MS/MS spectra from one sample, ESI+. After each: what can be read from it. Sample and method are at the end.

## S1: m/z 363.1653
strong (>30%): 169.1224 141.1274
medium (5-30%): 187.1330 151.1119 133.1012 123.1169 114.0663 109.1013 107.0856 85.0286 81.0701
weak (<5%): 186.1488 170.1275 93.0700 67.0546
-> Likely formula C16H26O9 ([M+H]+, ion C16H27O9+). Elutes at 2.5 min.
Fragment ions: m/z 187.1330 C10H19O3+ | m/z 169.1224 C10H17O2+ | m/z 151.1119 C10H15O+ | m/z 141.1274 C9H17O+ | m/z 133.1012 C10H13+ | m/z 123.1169 C9H15+ | m/z 109.1013 C8H13+ | m/z 107.0856 C8H11+ | m/z 93.0700 C7H9+ | m/z 85.0286 C4H5O2+ | m/z 81.0701 C6H9+ | m/z 67.0546 C5H7+

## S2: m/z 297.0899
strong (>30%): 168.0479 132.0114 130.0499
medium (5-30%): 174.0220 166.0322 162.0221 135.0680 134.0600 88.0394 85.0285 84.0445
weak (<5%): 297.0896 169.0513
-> Neutral losses: C5H7NO3 to 168.0479. Formula candidates: C13H17N2O4S+ 0.69. If right, neutral C13H16N2O4S, [M+H]+. If C13H17N2O4S+: main product ions: 174.0220 C6H8NO3S+, 168.0479 C8H10NOS+, 166.0322 C8H8NOS+, 162.0221 C5H8NO3S+, 134.0600 C8H8NO+, 132.0114 C4H6NO2S+, 130.0499 C5H8NO3+, 88.0394 C3H6NO2+, 85.0285 C4H5O2+, 84.0445 C4H6NO+. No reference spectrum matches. Elutes at 2.5 min.

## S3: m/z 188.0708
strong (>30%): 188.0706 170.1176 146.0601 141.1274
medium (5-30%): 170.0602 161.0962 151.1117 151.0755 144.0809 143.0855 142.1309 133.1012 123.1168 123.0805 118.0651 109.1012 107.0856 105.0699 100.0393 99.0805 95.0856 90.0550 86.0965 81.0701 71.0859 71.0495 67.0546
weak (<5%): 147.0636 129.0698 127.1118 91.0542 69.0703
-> Composition C11H10NO2+; not identified further. Elutes at 2.4 min.

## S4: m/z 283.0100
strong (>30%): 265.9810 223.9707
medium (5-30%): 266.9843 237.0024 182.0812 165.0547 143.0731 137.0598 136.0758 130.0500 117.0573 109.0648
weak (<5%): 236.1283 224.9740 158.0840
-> Ion formula probably C11H12BrN2O2+. Elutes at 2.4 min.
Fragment ions: m/z 265.9810 C11H9BrNO2+ loss of NH3 | m/z 237.0024 C10H10BrN2+ loss of CH2O2 | m/z 223.9707 C9H7BrNO+ loss of C2H5NO | m/z 143.0731 C10H9N+• | m/z 137.0598 C8H9O2+ | m/z 136.0758 C8H10NO+ | m/z 117.0573 C8H7N+• | m/z 109.0648 C7H9O+

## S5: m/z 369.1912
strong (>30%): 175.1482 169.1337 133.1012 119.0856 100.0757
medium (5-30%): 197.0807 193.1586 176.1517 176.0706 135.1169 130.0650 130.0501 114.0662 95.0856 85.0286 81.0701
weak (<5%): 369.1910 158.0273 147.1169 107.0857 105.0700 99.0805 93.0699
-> Ion formula probably C19H29O7+. Elutes at 2.5 min.
Fragment ions: m/z 369.1910 C19H29O7+ precursor | m/z 197.0807 C10H13O4+ | m/z 193.1586 C13H21O+ | m/z 175.1482 C13H19+ | m/z 147.1169 C11H15+ | m/z 135.1169 C10H15+ | m/z 133.1012 C10H13+ | m/z 119.0856 C9H11+ | m/z 107.0857 C8H11+ | m/z 105.0700 C8H9+ | m/z 99.0805 C6H11O+ | m/z 95.0856 C7H11+ | m/z 93.0699 C7H9+ | m/z 85.0286 C4H5O2+ | m/z 81.0701 C6H9+

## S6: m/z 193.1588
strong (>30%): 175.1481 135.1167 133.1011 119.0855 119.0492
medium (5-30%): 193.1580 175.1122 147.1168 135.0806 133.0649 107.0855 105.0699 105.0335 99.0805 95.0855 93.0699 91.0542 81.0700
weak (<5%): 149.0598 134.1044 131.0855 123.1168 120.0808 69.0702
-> Likely formula C13H20O ([M+H]+, ion C13H21O+). Elutes at 2.4 min.
Fragment ions: m/z 193.1580 C13H21O+ precursor | m/z 175.1481 C13H19+ loss of H2O | m/z 147.1168 C11H15+ loss of C2H6O | m/z 135.1167 C10H15+ loss of C3H6O | m/z 135.0806 C9H11O+ loss of C4H10 | m/z 133.1011 C10H13+ loss of C3H8O | m/z 131.0855 C10H11+ loss of C3H10O | m/z 123.1168 C9H15+ loss of C4H6O | m/z 119.0855 C9H11+ loss of C4H10O | m/z 107.0855 C8H11+ loss of C5H10O | m/z 105.0699 C8H9+ loss of C5H12O | m/z 99.0805 C6H11O+ loss of C7H10 | m/z 95.0855 C7H11+ loss of C6H10O | m/z 93.0699 C7H9+ | m/z 91.0542 C7H7+ | m/z 81.0700 C6H9+ | m/z 69.0702 C5H9+
Candidates for C13H20O [M+H]+, with the chance of each: CC(=O)CCC1=C(C)C=CCC1(C)C, p=10% | 3-Carene, 10-(acetylmethyl)-, CC(=O)CCC1=CCC2C(C1)C2(C)C, p=3% | other, p=87%

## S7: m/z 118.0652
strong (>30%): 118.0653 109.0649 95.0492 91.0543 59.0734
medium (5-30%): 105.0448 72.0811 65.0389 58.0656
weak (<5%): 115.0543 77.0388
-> Composition C8H8N+; not identified further. Possibly formed in the source. Elutes at 2.4 min.

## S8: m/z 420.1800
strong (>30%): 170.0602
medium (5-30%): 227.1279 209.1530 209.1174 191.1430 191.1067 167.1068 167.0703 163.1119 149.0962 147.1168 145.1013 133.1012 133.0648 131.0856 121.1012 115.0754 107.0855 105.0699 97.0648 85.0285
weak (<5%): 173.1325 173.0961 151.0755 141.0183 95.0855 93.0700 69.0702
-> Ion formula probably C25H26NO5+. Elutes at 2.4 min.
Fragment ions: m/z 227.1279 C12H19O4+ | m/z 209.1174 C12H17O3+ | m/z 191.1430 C13H19O+ | m/z 191.1067 C12H15O2+ | m/z 173.1325 C13H17+ | m/z 173.0961 C12H13O+ | m/z 170.0602 C11H8NO+ | m/z 167.1068 C10H15O2+ | m/z 167.0703 C9H11O3+ | m/z 163.1119 C11H15O+ | m/z 151.0755 C9H11O2+ | m/z 149.0962 C10H13O+ | m/z 147.1168 C11H15+ | m/z 145.1013 C11H13+ | m/z 141.0183 C6H5O4+ | m/z 133.1012 C10H13+ | m/z 133.0648 C9H9O+ | m/z 131.0856 C10H11+ | m/z 121.1012 C9H13+ | m/z 115.0754 C6H11O2+ | m/z 107.0855 C8H11+ | m/z 105.0699 C8H9+ | m/z 97.0648 C6H9O+ | m/z 95.0855 C7H11+ | m/z 93.0700 C7H9+ | m/z 85.0285 C4H5O2+ | m/z 69.0702 C5H9+

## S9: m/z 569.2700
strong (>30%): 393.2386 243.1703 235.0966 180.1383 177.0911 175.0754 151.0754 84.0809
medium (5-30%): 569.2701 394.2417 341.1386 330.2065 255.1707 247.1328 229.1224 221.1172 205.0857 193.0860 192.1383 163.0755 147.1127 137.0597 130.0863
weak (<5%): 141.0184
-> Ion formula probably C27H41N2O11+. Elutes at 2.4 min.
Fragment ions: m/z 569.2701 C27H41N2O11+ precursor | m/z 393.2386 C21H33N2O5+ | m/z 330.2065 C20H28NO3+ | m/z 255.1707 C13H23N2O3+ | m/z 247.1328 C15H19O3+ | m/z 243.1703 C12H23N2O3+ | m/z 235.0966 C13H15O4+ | m/z 229.1224 C15H17O2+ | m/z 221.1172 C13H17O3+ | m/z 205.0857 C12H13O3+ | m/z 193.0860 C11H13O3+ | m/z 192.1383 C12H18NO+ | m/z 180.1383 C11H18NO+ | m/z 177.0911 C11H13O2+ | m/z 175.0754 C11H11O2+ | m/z 163.0755 C10H11O2+ | m/z 151.0754 C9H11O2+ | m/z 147.1127 C6H15N2O2+ | m/z 141.0184 C6H5O4+ | m/z 137.0597 C8H9O2+ | m/z 130.0863 C6H12NO2+ | m/z 84.0809 C5H10N+

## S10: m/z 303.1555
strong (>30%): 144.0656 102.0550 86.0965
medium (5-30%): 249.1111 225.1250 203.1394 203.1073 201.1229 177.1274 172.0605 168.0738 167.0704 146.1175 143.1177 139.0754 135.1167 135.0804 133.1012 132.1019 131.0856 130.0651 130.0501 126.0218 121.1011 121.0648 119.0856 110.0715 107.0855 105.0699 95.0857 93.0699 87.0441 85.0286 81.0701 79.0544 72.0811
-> Ion formula probably C13H23N2O6+. Likely class: Carboxylic acids and derivatives. Elutes at 2.4 min.
Fragment ions: m/z 203.1394 C9H19N2O3+ | m/z 201.1229 C9H17N2O3+ | m/z 177.1274 C12H17O+ | m/z 172.0605 C7H10NO4+ | m/z 167.0704 C9H11O3+ | m/z 146.1175 C7H16NO2+ | m/z 144.0656 C6H10NO3+ | m/z 143.1177 C7H15N2O+ | m/z 139.0754 C8H11O2+ | m/z 135.1167 C10H15+ | m/z 135.0804 C9H11O+ | m/z 133.1012 C10H13+ | m/z 132.1019 C6H14NO2+ | m/z 131.0856 C10H11+ | m/z 130.0651 C9H8N+ | m/z 130.0501 C5H8NO3+ | m/z 121.1011 C9H13+ | m/z 121.0648 C8H9O+ | m/z 119.0856 C9H11+ | m/z 107.0855 C8H11+ | m/z 105.0699 C8H9+ | m/z 102.0550 C4H8NO2+ | m/z 95.0857 C7H11+ | m/z 93.0699 C7H9+ | m/z 87.0441 C4H7O2+ | m/z 86.0965 C5H12N+ | m/z 85.0286 C4H5O2+ | m/z 81.0701 C6H9+ | m/z 79.0544 C6H7+ | m/z 72.0811 C4H10N+

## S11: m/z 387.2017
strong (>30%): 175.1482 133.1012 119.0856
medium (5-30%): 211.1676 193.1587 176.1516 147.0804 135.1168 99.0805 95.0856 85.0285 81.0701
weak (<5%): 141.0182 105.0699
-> Likely formula C19H30O8 ([M+H]+, ion C19H31O8+). Elutes at 2.4 min.
Fragment ions: m/z 193.1587 C13H21O+ | m/z 175.1482 C13H19+ | m/z 147.0804 C10H11O+ | m/z 141.0182 C6H5O4+ | m/z 135.1168 C10H15+ | m/z 133.1012 C10H13+ | m/z 119.0856 C9H11+ | m/z 105.0699 C8H9+ | m/z 99.0805 C6H11O+ | m/z 95.0856 C7H11+ | m/z 85.0285 C4H5O2+ | m/z 81.0701 C6H9+

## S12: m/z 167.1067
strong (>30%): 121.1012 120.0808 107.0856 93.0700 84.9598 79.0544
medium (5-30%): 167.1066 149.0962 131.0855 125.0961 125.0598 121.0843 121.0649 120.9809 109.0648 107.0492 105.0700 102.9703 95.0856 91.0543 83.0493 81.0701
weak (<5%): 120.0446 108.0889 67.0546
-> Neutral losses: H2O to 149.0962, C3H6 to 125.0598, CH2O2 to 121.1012, C2H4O2 to 107.0856. Formula candidates: C10H15O2+ 0.91. If C10H15O2+: main product ions: 149.0962 C10H13O+, 131.0855 C10H11+, 125.0961 C8H13O+, 125.0598 C7H9O2+, 121.1012 C9H13+, 121.0649 C8H9O+, 109.0648 C7H9O+, 107.0856 C8H11+, 107.0492 C7H7O+, 105.0700 C8H9+, 95.0856 C7H11+, 93.0700 C7H9+, 91.0543 C7H7+, 83.0493 C5H7O+, 81.0701 C6H9+, 79.0544 C6H7+, 67.0546 C5H7+. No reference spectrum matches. Elutes at 2.4 min.

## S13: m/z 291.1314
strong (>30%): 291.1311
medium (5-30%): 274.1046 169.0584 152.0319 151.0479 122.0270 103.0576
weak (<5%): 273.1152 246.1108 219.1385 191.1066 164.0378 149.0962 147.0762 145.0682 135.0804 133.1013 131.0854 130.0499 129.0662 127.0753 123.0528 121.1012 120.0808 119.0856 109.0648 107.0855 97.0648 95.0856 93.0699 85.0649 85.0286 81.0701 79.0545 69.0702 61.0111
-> Likely formula C13H20N2O4 ([M+Na]+, ion C13H20N2NaO4+). Elutes at 2.4 min.
Fragment ions: m/z 291.1311 C13H20N2NaO4+ precursor | m/z 274.1046 C13H17NNaO4+ loss of NH3 | m/z 246.1108 C12H17NNaO3+ loss of CH3NO | m/z 191.1066 C12H15O2+ | m/z 169.0584 C5H10N2NaO3+ | m/z 152.0319 C5H7NNaO3+ | m/z 151.0479 C5H8N2NaO2+ | m/z 149.0962 C10H13O+ | m/z 147.0762 C5H11N2O3+ | m/z 135.0804 C9H11O+ | m/z 133.1013 C10H13+ | m/z 131.0854 C10H11+ | m/z 130.0499 C5H8NO3+ | m/z 129.0662 C5H9N2O2+ | m/z 127.0753 C7H11O2+ | m/z 123.0528 C4H8N2NaO+ | m/z 121.1012 C9H13+ | m/z 120.0808 C8H10N+ | m/z 119.0856 C9H11+ | m/z 109.0648 C7H9O+ | m/z 107.0855 C8H11+ | m/z 97.0648 C6H9O+ | m/z 95.0856 C7H11+ | m/z 93.0699 C7H9+ | m/z 85.0649 C5H9O+ | m/z 85.0286 C4H5O2+ | m/z 81.0701 C6H9+ | m/z 79.0545 C6H7+ | m/z 69.0702 C5H9+

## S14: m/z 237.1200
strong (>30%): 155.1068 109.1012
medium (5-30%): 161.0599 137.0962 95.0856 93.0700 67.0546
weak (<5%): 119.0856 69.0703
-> By mass alone: 109.1012 C8H13+, 95.0856 C7H11+, 93.0700 C7H9+, 67.0546 C5H7+. No confident formula. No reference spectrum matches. Elutes at 2.5 min.

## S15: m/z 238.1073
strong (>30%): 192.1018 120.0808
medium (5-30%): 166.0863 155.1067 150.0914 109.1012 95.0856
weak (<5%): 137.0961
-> Likely formula C12H15NO4 ([M+H]+, ion C12H16NO4+). Likely class: Carboxylic acids and derivatives. Elutes at 2.4 min.
Fragment ions: m/z 192.1018 C11H14NO2+ loss of CH2O2 | m/z 166.0863 C9H12NO2+ loss of C3H4O2 | m/z 155.1067 C9H15O2+ loss of C3HNO2 | m/z 150.0914 C9H12NO+ loss of C3H4O3 | m/z 137.0961 C9H13O+ | m/z 120.0808 C8H10N+ | m/z 109.1012 C8H13+ | m/z 95.0856 C7H11+
Candidates for C12H15NO4 [M+H]+, with the chance of each: N-lactoyl-phenylalanine, CC(O)C(=O)NC(Cc1ccccc1)C(=O)O, p=21% | other, p=79%

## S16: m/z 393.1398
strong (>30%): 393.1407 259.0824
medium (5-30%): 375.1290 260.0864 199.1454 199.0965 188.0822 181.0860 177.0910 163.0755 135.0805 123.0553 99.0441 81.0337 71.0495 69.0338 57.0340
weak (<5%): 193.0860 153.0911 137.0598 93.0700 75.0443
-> Likely formula C17H20N4O7 ([M+H]+, ion C17H21N4O7+). Elutes at 2.4 min.
Fragment ions: m/z 393.1407 C17H21N4O7+ precursor | m/z 375.1290 C17H19N4O6+ loss of H2O | m/z 199.0965 C10H15O4+ | m/z 193.0860 C11H13O3+ | m/z 188.0822 C10H10N3O+ | m/z 181.0860 C10H13O3+ | m/z 177.0910 C11H13O2+ | m/z 163.0755 C10H11O2+ | m/z 153.0911 C9H13O2+ | m/z 137.0598 C8H9O2+ | m/z 135.0805 C9H11O+ | m/z 123.0553 C6H7N2O+ | m/z 99.0441 C5H7O2+ | m/z 93.0700 C7H9+ | m/z 81.0337 C5H5O+ | m/z 75.0443 C3H7O2+ | m/z 71.0495 C4H7O+ | m/z 69.0338 C4H5O+ | m/z 57.0340 C3H5O+
Candidates for C17H20N4O7 [M+H]+, with the chance of each: Cc1cc2nc3c(=O)[nH]c(=O)nc-3n(CC(O)C(O)C(O)CO)c2cc1CO, p=6% | Riboflavol, Cc1cc2nc3c(=O)n(O)c(=O)nc-3n(CC(O)C(O)C(O)CO)c2cc1C, p=5% | Cc1cc2c(nc3c(=O)[nH]c(=O)nc-3n2CC(O)C(O)C(O)CO)c(O)c1C (in silico), p=3% | other, p=86%

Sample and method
Species: Homo sapiens
MS platform: Q Exactive
Material: urine
Clinical group: healthy
Method: C18 positive ESI, Q Exactive
Extract: methanol
Title: Amerindians UrbanizationGradient
Tags: feces, urine, skin, urban
